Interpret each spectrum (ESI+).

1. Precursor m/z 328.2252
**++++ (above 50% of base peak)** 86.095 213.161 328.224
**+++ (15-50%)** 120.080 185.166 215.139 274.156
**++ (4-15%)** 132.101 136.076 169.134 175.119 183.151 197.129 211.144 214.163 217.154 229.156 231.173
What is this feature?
Composition C16H30N3O4+; not identified further. (p = 1.00). Retention 2.4 min.
Annotated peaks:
- m/z 86.095 C5H12N+
- m/z 120.080 C8H10N+
- m/z 132.101 C6H14NO2+
- m/z 136.076 C8H10NO+
- m/z 185.166 C10H21N2O+
- m/z 197.129 C10H17N2O2+
- m/z 211.144 C11H19N2O2+
- m/z 215.139 C10H19N2O3+
- m/z 217.154 C10H21N2O3+
- m/z 229.156 C11H21N2O3+ loss of C5H9NO
- m/z 231.173 C14H21N3+•
- m/z 328.224 C16H30N3O4+ precursor

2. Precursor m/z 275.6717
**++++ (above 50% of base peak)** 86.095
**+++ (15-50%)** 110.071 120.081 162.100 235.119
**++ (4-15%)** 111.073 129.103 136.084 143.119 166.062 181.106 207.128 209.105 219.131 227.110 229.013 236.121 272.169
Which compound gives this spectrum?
No annotation. Retention 2.4 min.

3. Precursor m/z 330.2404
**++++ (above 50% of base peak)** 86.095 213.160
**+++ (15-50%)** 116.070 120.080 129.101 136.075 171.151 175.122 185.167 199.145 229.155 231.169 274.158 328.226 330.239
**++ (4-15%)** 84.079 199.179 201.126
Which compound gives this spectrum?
Best ion formula, uncertain: C16H32N3O4+. (p = 0.57). Retention 2.5 min.
Ranked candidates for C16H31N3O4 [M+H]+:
- Leu-Val-Val, CC(C)CC(N)C(=O)NC(C(=O)NC(C(=O)O)C(C)C)C(C)C: 20%
- Ile-Val-Val, CCC(C)C(N)C(=O)NC(C(=O)NC(C(=O)O)C(C)C)C(C)C: 10%
- Val-Ile-Val, CCC(C)C(NC(=O)C(N)C(C)C)C(=O)NC(C(=O)O)C(C)C: 4%
- none of these: 66%
Annotated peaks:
- m/z 86.095 C5H12N+
- m/z 116.070 C5H10NO2+
- m/z 120.080 C8H10N+
- m/z 129.101 C6H13N2O+
- m/z 136.075 C8H10NO+
- m/z 175.122 C11H15N2+
- m/z 199.145 C10H19N2O2+
- m/z 199.179 C11H23N2O+
- m/z 201.126 C14H17O+
- m/z 213.160 C11H21N2O2+
- m/z 229.155 C11H21N2O3+
- m/z 231.169 C11H23N2O3+ loss of C5H9NO
- m/z 330.239 C16H32N3O4+ precursor

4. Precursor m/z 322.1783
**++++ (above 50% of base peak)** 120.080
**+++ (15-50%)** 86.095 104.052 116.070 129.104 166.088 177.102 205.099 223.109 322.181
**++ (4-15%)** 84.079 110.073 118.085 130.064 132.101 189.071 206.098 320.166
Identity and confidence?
[M+H]+ of C16H23N3O4; a weak lead is Gly-Phe-Val, CC(C)C(NC(=O)C(Cc1ccccc1)NC(=O)CN)C(=O)O or something close to it. (p = 0.52). Retention 2.4 min.
Ranked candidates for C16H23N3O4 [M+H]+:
- Gly-Phe-Val, CC(C)C(NC(=O)C(Cc1ccccc1)NC(=O)CN)C(=O)O: 52%
- none of these: 48%
Annotated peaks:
- m/z 116.070 C5H10NO2+
- m/z 118.085 C5H12NO2+
- m/z 120.080 C8H10N+
- m/z 130.064 C9H8N+
- m/z 132.101 C6H14NO2+
- m/z 177.102 C10H13N2O+
- m/z 189.071 C15H9+
- m/z 223.109 C14H13N3+•

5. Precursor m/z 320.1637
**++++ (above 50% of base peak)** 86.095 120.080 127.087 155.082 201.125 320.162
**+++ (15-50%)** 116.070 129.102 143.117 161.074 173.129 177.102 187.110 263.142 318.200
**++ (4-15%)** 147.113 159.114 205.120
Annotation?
Best ion formula, uncertain: C16H22N3O4+. A better scan would help confirm this. (p = 0.64). Retention 2.3 min.
Ranked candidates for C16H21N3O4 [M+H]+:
- Gly-Phe-Pro, NCC(=O)NC(Cc1ccccc1)C(=O)N1CCCC1C(=O)O: 5%
- Gly-Pro-Phe, NCC(=O)N1CCCC1C(=O)NC(Cc1ccccc1)C(=O)O: 5%
- none of these: 90%
Annotated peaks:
- m/z 116.070 C5H10NO2+
- m/z 120.080 C8H10N+
- m/z 127.087 C6H11N2O+
- m/z 129.102 C6H13N2O+
- m/z 143.117 C7H15N2O+
- m/z 147.113 C6H15N2O2+
- m/z 155.082 C7H11N2O2+
- m/z 159.114 C7H15N2O2+
- m/z 173.129 C8H17N2O2+
- m/z 177.102 C10H13N2O+
- m/z 187.110 C11H13N3+•
- m/z 201.125 C12H15N3+•
- m/z 205.120 C11H15N3O+•
- m/z 320.162 C16H22N3O4+ precursor

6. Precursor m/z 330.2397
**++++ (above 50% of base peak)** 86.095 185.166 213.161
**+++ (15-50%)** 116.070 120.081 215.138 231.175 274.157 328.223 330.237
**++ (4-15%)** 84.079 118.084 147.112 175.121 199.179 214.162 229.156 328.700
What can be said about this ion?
[M+H]+ of C16H31N3O4; a weak lead is Ile-Val-Val, CCC(C)C(N)C(=O)NC(C(=O)NC(C(=O)O)C(C)C)C(C)C or something close to it. (p = 0.50). Retention 2.5 min.
Ranked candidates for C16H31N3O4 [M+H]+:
- Ile-Val-Val, CCC(C)C(N)C(=O)NC(C(=O)NC(C(=O)O)C(C)C)C(C)C: 8%
- Leu-Val-Val, CC(C)CC(N)C(=O)NC(C(=O)NC(C(=O)O)C(C)C)C(C)C: 6%
- none of these: 86%
Annotated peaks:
- m/z 86.095 C5H12N+
- m/z 116.070 C5H10NO2+
- m/z 120.081 C8H10N+
- m/z 147.112 C6H15N2O2+
- m/z 199.179 C11H23N2O+
- m/z 213.161 C11H21N2O2+
- m/z 215.138 C10H19N2O3+
- m/z 229.156 C14H19N3+•
- m/z 330.237 C16H32N3O4+ precursor

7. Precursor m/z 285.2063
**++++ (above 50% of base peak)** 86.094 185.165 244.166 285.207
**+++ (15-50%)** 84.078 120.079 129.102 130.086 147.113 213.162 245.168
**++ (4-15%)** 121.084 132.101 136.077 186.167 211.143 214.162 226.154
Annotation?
Not annotated. Retention 2.4 min.

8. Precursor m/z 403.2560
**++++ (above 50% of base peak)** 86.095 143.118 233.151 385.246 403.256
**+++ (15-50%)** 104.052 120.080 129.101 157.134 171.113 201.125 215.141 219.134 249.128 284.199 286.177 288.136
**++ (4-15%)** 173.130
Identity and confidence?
Likely formula C18H34N4O6 ([M+H]+, ion C18H35N4O6+). (p = 0.95). Retention 2.5 min.
Annotated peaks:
- m/z 120.080 C8H10N+
- m/z 129.101 C6H13N2O+
- m/z 143.118 C7H15N2O+
- m/z 157.134 C8H17N2O+
- m/z 171.113 C8H15N2O2+
- m/z 201.125 C12H15N3+•
- m/z 219.134 C9H19N2O4+
- m/z 385.246 C18H33N4O5+ loss of H2O
- m/z 403.256 C18H35N4O6+ precursor

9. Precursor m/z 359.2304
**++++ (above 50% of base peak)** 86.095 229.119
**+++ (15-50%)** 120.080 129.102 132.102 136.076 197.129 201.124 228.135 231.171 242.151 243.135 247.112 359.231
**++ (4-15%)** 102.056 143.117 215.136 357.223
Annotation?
Likely formula C16H30N4O5 ([M+H]+, ion C16H31N4O5+). (p = 0.78). Retention 2.3 min.
Annotated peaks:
- m/z 120.080 C8H10N+
- m/z 129.102 C6H13N2O+
- m/z 132.102 C6H14NO2+
- m/z 136.076 C8H10NO+
- m/z 143.117 C7H15N2O+
- m/z 197.129 C10H17N2O2+
- m/z 201.124 C9H17N2O3+
- m/z 229.119 C10H17N2O4+
- m/z 231.171 C11H23N2O3+
- m/z 243.135 C11H19N2O4+
- m/z 359.231 C16H31N4O5+ precursor

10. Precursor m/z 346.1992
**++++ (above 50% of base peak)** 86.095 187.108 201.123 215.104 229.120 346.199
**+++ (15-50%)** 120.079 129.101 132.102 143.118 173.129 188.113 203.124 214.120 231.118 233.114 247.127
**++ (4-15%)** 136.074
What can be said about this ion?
Likely formula C15H27N3O6 ([M+H]+, ion C15H28N3O6+). (p = 0.97). Retention 2.3 min.
Annotated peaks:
- m/z 132.102 C6H14NO2+
- m/z 143.118 C7H15N2O+
- m/z 173.129 C8H17N2O2+
- m/z 187.108 C8H15N2O3+
- m/z 201.123 C9H17N2O3+
- m/z 215.104 C9H15N2O4+
- m/z 229.120 C13H15N3O+•
- m/z 233.114 C9H17N2O5+
- m/z 247.127 C10H19N2O5+ loss of C5H9NO
- m/z 346.199 C15H28N3O6+ precursor

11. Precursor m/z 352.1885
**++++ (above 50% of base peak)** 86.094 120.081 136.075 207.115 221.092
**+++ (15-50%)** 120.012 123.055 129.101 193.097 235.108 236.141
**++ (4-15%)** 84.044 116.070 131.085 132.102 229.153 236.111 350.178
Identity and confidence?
By mass alone: 120.081 C8H10N+, 116.070 C5H10NO2+, 84.044 C4H6NO+. Retention 2.4 min.

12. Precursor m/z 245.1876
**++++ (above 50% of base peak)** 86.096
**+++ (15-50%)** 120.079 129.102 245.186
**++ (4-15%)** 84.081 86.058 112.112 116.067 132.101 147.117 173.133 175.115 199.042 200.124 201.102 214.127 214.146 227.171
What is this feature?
Likely formula C12H24N2O3 ([M+H]+, ion C12H25N2O3+). (p = 0.90). Retention 2.5 min.
Ranked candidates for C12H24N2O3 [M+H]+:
- Leucylleucine, CC(C)CC(N)C(=O)NC(CC(C)C)C(=O)O: 7%
- H-Leu-Ile-OH, CCC(C)C(NC(=O)C(N)CC(C)C)C(=O)O: 5%
- none of these: 88%
Annotated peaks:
- m/z 84.081 C5H10N+
- m/z 86.096 C5H12N+
- m/z 112.112 C7H14N+
- m/z 129.102 C6H13N2O+
- m/z 132.101 C6H14NO2+
- m/z 147.117 C11H15+ loss of CH10N2O3
- m/z 245.186 C12H25N2O3+ precursor

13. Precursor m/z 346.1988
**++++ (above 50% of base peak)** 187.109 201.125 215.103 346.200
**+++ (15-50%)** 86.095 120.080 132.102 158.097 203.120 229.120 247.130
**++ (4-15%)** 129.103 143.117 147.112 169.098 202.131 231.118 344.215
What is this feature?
Losses from the precursor: C8H13NO5 to 143.117. By mass alone: 147.112 C6H15N2O2+, 132.102 C6H14NO2+, 129.103 C6H13N2O+. Candidate ion formulas, none certain: C15H28N3O6+ 0.24. Retention 2.3 min.

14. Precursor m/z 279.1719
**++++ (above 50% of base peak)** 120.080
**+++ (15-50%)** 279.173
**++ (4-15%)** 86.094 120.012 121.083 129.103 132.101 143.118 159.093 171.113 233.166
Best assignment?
Likely formula C15H22N2O3 ([M+H]+, ion C15H23N2O3+). Class: Carboxylic acids and derivatives. A better scan would help confirm this. (p = 0.76). Retention 2.5 min.
Annotated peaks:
- m/z 120.080 C8H10N+
- m/z 129.103 C6H13N2O+
- m/z 132.101 C6H14NO2+
- m/z 143.118 C7H15N2O+
- m/z 171.113 C8H15N2O2+
- m/z 279.173 C15H23N2O3+ precursor

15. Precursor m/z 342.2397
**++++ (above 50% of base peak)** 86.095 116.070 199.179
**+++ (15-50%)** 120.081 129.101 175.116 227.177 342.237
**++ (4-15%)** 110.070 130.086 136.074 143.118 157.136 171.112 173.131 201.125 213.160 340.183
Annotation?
Likely formula C17H31N3O4 ([M+H]+, ion C17H32N3O4+). (p = 0.80). Retention 2.4 min.
Ranked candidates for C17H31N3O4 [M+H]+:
- Ile-Leu-Pro, CCC(C)C(N)C(=O)NC(CC(C)C)C(=O)N1CCCC1C(=O)O: 20%
- Leu-Leu-Pro, CC(C)CC(N)C(=O)NC(CC(C)C)C(=O)N1CCCC1C(=O)O: 15%
- Ile-Ile-Pro, CCC(C)C(N)C(=O)NC(C(=O)N1CCCC1C(=O)O)C(C)CC: 15%
- Leu-Ile-Pro, CCC(C)C(NC(=O)C(N)CC(C)C)C(=O)N1CCCC1C(=O)O: 15%
- none of these: 35%
Annotated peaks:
- m/z 110.070 C5H8N3+
- m/z 116.070 C5H10NO2+
- m/z 120.081 C8H10N+
- m/z 129.101 C6H13N2O+
- m/z 130.086 C6H12NO2+
- m/z 143.118 C7H15N2O+
- m/z 171.112 C8H15N2O2+
- m/z 199.179 C11H23N2O+
- m/z 213.160 C11H21N2O2+
- m/z 342.237 C17H32N3O4+ precursor

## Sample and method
Organism or sample type: Mus musculus
MS platform: maXis
Study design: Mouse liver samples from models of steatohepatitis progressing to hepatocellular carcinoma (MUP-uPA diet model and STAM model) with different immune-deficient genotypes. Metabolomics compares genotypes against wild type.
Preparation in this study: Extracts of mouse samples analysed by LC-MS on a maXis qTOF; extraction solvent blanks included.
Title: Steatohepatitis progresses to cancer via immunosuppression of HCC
